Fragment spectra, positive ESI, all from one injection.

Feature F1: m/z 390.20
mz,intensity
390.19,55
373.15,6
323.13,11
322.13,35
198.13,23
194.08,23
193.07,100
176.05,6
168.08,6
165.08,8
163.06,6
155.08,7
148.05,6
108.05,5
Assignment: Likely Roquefortine C, C=CC(C)(C)C12CC3C(O)=NC(=Cc4cnc[nH]4)C(=O)N3C1Nc1ccccc12 (C22H23N5O2, [M+H]+). Likely class: Indoles and derivatives. Estimated probability 0.84. RT 2.8 min.
Ranked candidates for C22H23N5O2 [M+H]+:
  Roquefortine C, C=CC(C)(C)C12CC3C(O)=NC(=Cc4cnc[nH]4)C(=O)N3C1Nc1ccccc12 0.84
  not listed 0.16

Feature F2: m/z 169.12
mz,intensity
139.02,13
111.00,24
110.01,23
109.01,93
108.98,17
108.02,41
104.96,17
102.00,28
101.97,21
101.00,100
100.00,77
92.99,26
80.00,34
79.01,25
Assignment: Tentative composition C10H17O2+. This spectrum alone may not be enough to confirm it. RT 2.2 min.

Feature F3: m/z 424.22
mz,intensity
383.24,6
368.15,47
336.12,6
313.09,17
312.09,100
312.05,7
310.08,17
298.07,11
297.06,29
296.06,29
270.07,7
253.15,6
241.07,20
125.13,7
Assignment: Likely formula C25H29NO5 ([M+H]+, ion C25H30NO5+). Estimated probability 0.78. RT 4.2 min.
Ranked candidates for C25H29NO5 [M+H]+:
  COc1c(O)c(CC=C(C)C)c(O)c2c(=O)c3c(CC=C(C)C)ccc(O)c3n(C)c12 0.17
  not listed 0.83

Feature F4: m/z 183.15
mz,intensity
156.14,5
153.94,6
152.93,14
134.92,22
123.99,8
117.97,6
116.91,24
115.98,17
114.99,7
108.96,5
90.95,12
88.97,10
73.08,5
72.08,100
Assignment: Tentative composition C10H19N2O+. This spectrum alone may not be enough to confirm it. Estimated probability 0.63. RT 2.6 min.

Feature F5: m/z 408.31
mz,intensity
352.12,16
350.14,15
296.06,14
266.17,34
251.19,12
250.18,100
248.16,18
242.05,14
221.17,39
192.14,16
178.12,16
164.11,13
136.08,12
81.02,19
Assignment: Tentative composition C24H42NO4+. Estimated probability 0.66. RT 4.8 min.

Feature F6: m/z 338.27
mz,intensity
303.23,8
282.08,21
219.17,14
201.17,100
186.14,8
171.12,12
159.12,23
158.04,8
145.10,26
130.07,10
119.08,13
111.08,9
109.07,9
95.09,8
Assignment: Tentative composition C20H36NO3+. RT 4.6 min.

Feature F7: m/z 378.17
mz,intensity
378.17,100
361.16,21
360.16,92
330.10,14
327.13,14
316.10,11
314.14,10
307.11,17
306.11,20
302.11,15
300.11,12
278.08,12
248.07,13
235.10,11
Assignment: Reads as iron adduct ion (FeC16H34O6+). This scan alone may not settle the call. Estimated probability 0.87. RT 4.2 min.

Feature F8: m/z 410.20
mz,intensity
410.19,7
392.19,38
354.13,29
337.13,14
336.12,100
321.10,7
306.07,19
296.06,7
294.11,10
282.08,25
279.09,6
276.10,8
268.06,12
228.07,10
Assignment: Likely formula C24H27NO5 ([M+H]+, ion C24H28NO5+). Likely class: Quinolines and derivatives. Estimated probability 0.87. RT 4.0 min.

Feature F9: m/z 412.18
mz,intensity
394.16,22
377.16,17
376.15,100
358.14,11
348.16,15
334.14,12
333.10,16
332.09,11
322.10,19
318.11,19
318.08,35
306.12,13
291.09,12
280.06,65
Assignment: Likely formula C23H25NO6 ([M+H]+, ion C23H26NO6+). Likely class: Quinolines and derivatives. Estimated probability 0.85. RT 4.0 min.

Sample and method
MS platform: Maxis II HD Bruker q-TOF
Preparation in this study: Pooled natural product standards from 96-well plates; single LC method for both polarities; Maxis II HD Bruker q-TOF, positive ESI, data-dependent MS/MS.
Sample metadata: run type: standard
Title: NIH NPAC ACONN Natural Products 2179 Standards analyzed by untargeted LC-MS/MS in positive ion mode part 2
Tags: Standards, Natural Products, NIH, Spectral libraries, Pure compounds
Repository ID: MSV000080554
